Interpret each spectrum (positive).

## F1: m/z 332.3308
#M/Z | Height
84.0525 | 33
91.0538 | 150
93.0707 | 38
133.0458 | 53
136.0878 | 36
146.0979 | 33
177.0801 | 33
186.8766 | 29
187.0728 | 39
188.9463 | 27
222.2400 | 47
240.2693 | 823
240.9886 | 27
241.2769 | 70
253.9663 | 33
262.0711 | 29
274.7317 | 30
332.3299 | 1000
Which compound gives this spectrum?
Tentatively Benzyl-dimethyl-tetradecylammonium, CCCCCCCCCCCCCC[N+](C)(C)Cc1ccccc1 or a related isomer (C23H42N, [M]+). This scan alone may not settle the call. tR 32.2 min. Energy setting: 15.
Possible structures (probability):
0.52 Benzyl-dimethyl-tetradecylammonium, CCCCCCCCCCCCCC[N+](C)(C)Cc1ccccc1 as [M]+
0.08 N-benzylhexadecan-1-amine, CCCCCCCCCCCCCCCCNCc1ccccc1 as [M+H]+
0.07 Piptamine(antibiotic), CCCCCCCCCCCCCCCN(C)Cc1ccccc1 as [M+H]+
0.33 not listed

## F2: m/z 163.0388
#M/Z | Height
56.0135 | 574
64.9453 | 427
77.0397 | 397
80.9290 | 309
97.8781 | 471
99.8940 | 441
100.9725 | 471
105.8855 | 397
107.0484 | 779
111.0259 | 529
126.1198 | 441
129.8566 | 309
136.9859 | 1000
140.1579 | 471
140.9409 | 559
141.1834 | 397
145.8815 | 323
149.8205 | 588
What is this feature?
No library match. No formula scored well. Neutral losses: C3H2O3 to 77.0397. Fragments with one fitting formula: 56.0135 C2H2NO+. tR 32.2 min. Energy setting: 15.

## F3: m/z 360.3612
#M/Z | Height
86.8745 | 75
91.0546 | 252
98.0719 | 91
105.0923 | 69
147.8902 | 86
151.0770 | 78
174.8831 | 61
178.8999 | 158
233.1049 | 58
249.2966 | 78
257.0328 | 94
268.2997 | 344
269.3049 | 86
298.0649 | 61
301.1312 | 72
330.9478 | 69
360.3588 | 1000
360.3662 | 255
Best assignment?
Fragment formulas: 268.2997 C18H38N+, 91.0546 C7H7+. Tentatively Cetalkonium, CCCCCCCCCCCCCCCC[N+](C)(C)Cc1ccccc1 or a related isomer (C25H46N, [M]+). tR 32.3 min. Energy setting: 15.

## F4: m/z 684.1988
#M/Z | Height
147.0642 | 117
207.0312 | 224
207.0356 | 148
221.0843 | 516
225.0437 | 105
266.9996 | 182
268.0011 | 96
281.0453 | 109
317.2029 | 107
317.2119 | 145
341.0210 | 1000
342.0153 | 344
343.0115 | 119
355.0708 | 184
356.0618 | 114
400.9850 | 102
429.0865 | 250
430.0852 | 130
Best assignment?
Likely siloxane background ion. tR 32.3 min. Energy setting: 15.

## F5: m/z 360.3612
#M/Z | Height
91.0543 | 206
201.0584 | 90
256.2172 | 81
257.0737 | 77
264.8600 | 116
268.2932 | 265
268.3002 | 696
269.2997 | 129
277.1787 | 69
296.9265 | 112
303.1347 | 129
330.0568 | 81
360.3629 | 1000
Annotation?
Fragment formulas: 268.3002 C18H38N+, 91.0543 C7H7+. Cetalkonium, CCCCCCCCCCCCCCCC[N+](C)(C)Cc1ccccc1 or a close isomer (C25H46N, [M]+). tR 32.3 min. Energy setting: 15.

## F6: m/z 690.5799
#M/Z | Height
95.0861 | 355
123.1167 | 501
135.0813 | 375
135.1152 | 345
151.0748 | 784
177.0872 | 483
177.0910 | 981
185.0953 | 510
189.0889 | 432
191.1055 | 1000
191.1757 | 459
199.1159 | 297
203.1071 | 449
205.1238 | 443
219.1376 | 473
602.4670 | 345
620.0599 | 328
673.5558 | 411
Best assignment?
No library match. Tentative formulas, best first: C41H76N3O5+ (score 0.22, explains 92%). Neutral losses: NH3 to 673.5558. Fragments with one fitting formula: 95.0861 C7H11+. tR 32.3 min. Energy setting: 15.

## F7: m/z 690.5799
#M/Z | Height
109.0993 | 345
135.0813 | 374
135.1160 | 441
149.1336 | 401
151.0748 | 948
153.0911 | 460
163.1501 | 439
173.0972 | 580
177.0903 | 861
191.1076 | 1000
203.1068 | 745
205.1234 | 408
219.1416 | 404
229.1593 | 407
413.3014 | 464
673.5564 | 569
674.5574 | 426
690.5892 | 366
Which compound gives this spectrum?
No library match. No formula scored well. Neutral losses: NH3 to 673.5564. Fragments with one fitting formula: 149.1336 C11H17+. tR 32.3 min. Energy setting: 15.

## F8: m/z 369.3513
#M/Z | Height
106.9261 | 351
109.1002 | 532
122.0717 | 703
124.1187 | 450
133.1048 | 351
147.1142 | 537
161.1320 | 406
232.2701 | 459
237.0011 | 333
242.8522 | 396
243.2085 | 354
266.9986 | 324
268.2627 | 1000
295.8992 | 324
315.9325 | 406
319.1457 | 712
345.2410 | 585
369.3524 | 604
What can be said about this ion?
Best ion formula, uncertain: C27H45+. This spectrum alone may not be enough to confirm it. Some main peaks are unassigned, so the spectrum may be mixed. tR 32.3 min. Energy setting: 15.

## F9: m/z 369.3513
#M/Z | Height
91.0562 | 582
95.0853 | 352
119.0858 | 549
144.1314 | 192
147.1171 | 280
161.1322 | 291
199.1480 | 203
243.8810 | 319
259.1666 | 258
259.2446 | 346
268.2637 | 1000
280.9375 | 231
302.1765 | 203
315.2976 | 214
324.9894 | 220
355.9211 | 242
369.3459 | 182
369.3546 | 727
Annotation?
Best ion formula, uncertain: C27H45+. This spectrum alone may not be enough to confirm it. Some main peaks are unassigned, so the spectrum may be mixed. tR 32.3 min. Energy setting: 15.

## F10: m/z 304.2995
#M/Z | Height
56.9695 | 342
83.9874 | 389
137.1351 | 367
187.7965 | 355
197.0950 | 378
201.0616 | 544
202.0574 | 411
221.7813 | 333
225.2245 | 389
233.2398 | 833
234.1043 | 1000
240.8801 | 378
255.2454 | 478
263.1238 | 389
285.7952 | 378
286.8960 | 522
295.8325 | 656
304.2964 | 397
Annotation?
Best ion formula, uncertain: C21H38N+. This scan alone may not settle the call. Some main peaks are unassigned, so the spectrum may be mixed. tR 32.3 min. Energy setting: 15.

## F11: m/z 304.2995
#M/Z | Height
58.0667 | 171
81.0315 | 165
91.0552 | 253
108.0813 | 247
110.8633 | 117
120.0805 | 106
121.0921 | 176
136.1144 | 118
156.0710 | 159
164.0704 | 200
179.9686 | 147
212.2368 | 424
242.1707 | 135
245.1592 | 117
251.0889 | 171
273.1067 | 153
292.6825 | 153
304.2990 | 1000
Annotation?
[M]+ of C21H38N; probably Benzododecinium, CCCCCCCCCCCC[N+](C)(C)Cc1ccccc1 or a near isomer. tR 32.3 min. Energy setting: 15.

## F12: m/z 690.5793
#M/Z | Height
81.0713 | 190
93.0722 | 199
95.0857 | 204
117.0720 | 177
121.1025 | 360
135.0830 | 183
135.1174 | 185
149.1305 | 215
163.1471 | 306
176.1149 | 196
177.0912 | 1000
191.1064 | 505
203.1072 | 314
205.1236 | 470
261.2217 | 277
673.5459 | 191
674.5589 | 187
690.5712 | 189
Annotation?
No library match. No formula scored well. Neutral losses: NH3 to 673.5459. Fragments with one fitting formula: 135.1174 C10H15+, 121.1025 C9H13+, 95.0857 C7H11+, 81.0713 C6H9+. tR 32.5 min. Energy setting: 15.

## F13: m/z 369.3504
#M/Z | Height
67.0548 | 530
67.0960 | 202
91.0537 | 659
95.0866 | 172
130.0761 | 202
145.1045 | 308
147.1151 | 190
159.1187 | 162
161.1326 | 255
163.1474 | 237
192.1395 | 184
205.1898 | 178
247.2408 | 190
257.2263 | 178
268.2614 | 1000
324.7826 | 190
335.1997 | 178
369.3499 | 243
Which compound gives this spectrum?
Best ion formula, uncertain: C27H45+. This spectrum alone may not be enough to confirm it. Some main peaks are unassigned, so the spectrum may be mixed. tR 32.5 min. Energy setting: 15.

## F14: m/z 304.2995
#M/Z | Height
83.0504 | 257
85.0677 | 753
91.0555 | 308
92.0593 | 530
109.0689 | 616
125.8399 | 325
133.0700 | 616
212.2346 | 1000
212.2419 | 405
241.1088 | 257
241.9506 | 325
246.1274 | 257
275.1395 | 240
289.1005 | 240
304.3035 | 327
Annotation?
Best ion formula, uncertain: C21H38N+. Some main peaks are unassigned, so the spectrum may be mixed. tR 32.5 min. Energy setting: 15.

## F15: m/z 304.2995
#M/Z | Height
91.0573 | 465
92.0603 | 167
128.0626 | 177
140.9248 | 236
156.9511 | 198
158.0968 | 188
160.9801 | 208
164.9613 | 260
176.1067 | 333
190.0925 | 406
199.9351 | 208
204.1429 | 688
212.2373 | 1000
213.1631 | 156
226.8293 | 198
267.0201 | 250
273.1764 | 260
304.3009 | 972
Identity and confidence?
Tentatively Benzododecinium, CCCCCCCCCCCC[N+](C)(C)Cc1ccccc1 or a related isomer (C21H38N, [M]+). Some main peaks are unassigned, so the spectrum may be mixed. tR 32.5 min. Energy setting: 15.

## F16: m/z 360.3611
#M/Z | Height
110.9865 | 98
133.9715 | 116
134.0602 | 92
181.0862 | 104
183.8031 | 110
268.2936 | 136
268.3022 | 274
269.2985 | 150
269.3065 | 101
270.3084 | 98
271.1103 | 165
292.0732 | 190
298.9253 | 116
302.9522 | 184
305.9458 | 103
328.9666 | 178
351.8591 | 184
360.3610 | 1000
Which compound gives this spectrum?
Best ion formula, uncertain: C25H46N+. tR 32.5 min. Energy setting: 15.

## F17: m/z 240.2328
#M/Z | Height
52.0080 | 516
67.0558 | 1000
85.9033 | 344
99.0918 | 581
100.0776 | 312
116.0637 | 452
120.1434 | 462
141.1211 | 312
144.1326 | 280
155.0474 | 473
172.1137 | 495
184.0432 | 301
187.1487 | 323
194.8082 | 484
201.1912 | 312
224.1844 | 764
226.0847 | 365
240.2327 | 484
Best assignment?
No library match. No formula scored well. Fragments with one fitting formula: 67.0558 C5H7+. tR 32.5 min. Energy setting: 15.

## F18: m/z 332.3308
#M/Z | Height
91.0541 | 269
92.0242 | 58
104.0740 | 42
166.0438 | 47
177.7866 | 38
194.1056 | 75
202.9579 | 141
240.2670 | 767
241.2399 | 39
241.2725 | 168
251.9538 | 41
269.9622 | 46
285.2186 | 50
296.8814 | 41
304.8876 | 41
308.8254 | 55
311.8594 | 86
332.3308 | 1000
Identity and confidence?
Fragments: 240.2670 C16H34N+, 91.0541 C7H7+. Tentatively Benzyl-dimethyl-tetradecylammonium, CCCCCCCCCCCCCC[N+](C)(C)Cc1ccccc1 or a related isomer (C23H42N, [M]+). tR 32.6 min. Energy setting: 15.
Possible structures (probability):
0.62 Benzyl-dimethyl-tetradecylammonium, CCCCCCCCCCCCCC[N+](C)(C)Cc1ccccc1 as [M]+
0.05 N-benzylhexadecan-1-amine, CCCCCCCCCCCCCCCCNCc1ccccc1 as [M+H]+
0.33 not listed

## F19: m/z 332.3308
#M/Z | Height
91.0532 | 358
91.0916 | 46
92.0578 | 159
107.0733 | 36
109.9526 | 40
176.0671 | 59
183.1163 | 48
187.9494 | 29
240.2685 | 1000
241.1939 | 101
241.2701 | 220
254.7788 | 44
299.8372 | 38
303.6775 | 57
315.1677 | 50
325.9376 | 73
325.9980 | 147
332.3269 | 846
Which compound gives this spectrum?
Tentatively Benzyl-dimethyl-tetradecylammonium, CCCCCCCCCCCCCC[N+](C)(C)Cc1ccccc1 or a related isomer (C23H42N, [M]+). Class: Benzene and substituted derivatives. This scan alone may not settle the call. tR 32.6 min. Energy setting: 15.
Possible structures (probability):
0.58 Benzyl-dimethyl-tetradecylammonium, CCCCCCCCCCCCCC[N+](C)(C)Cc1ccccc1 as [M]+
0.04 N-benzylhexadecan-1-amine, CCCCCCCCCCCCCCCCNCc1ccccc1 as [M+H]+
0.38 not listed

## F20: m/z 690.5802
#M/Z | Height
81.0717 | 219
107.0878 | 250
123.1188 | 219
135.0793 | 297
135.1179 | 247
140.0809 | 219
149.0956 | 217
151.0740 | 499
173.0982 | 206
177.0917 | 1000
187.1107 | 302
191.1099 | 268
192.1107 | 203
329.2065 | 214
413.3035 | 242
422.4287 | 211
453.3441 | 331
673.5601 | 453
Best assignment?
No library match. No formula scored well. Fragments with one fitting formula: 135.1179 C10H15+. tR 32.6 min. Energy setting: 15.

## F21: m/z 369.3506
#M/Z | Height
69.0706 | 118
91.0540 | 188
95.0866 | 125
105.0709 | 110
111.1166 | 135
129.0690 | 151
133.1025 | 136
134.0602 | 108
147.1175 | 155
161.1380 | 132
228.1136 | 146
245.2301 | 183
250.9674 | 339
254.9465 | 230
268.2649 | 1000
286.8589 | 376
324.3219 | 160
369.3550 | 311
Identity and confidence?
Best ion formula, uncertain: C27H45+. This spectrum alone may not be enough to confirm it. Some main peaks are unassigned, so the spectrum may be mixed. tR 32.7 min. Energy setting: 15.

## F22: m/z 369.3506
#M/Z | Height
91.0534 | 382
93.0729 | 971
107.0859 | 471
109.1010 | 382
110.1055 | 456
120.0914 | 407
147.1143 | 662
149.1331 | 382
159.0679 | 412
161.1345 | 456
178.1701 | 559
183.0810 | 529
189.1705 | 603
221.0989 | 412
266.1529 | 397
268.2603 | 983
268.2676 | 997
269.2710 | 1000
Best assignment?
Best ion formula, uncertain: C27H45+. This spectrum alone may not be enough to confirm it. Some main peaks are unassigned, so the spectrum may be mixed. tR 32.7 min. Energy setting: 15.

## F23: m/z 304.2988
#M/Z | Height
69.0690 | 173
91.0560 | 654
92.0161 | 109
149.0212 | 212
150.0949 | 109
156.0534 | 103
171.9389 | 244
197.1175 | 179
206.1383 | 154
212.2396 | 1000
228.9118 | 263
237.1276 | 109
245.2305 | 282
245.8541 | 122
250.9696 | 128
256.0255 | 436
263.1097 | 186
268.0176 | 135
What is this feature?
Composition C21H38N+; not identified further. Some main peaks are unassigned, so the spectrum may be mixed. tR 32.7 min. Energy setting: 15.

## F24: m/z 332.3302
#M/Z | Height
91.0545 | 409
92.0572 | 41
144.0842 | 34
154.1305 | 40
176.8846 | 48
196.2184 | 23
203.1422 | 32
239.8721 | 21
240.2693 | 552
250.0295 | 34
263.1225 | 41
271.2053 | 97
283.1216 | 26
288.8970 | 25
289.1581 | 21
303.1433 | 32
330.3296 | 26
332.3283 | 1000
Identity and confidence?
Tentatively Benzyl-dimethyl-tetradecylammonium, CCCCCCCCCCCCCC[N+](C)(C)Cc1ccccc1 or a related isomer (C23H42N, [M]+). This scan alone may not settle the call. tR 32.7 min. Energy setting: 15.
Possible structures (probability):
0.52 Benzyl-dimethyl-tetradecylammonium, CCCCCCCCCCCCCC[N+](C)(C)Cc1ccccc1 as [M]+
0.09 Piptamine(antibiotic), CCCCCCCCCCCCCCCN(C)Cc1ccccc1 as [M+H]+
0.06 N-benzylhexadecan-1-amine, CCCCCCCCCCCCCCCCNCc1ccccc1 as [M+H]+
0.33 not listed

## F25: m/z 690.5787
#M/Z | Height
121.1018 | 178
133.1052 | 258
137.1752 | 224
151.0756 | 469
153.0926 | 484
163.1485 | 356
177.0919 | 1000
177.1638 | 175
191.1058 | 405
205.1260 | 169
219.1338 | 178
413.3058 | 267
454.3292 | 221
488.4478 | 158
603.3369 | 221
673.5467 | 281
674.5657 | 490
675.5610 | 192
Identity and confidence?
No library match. No formula scored well. Neutral losses: NH3 to 673.5467. Fragments with one fitting formula: 163.1485 C12H19+, 121.1018 C9H13+. tR 32.8 min. Energy setting: 15.

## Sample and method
MS platform: Waters SYNAPT G2-S
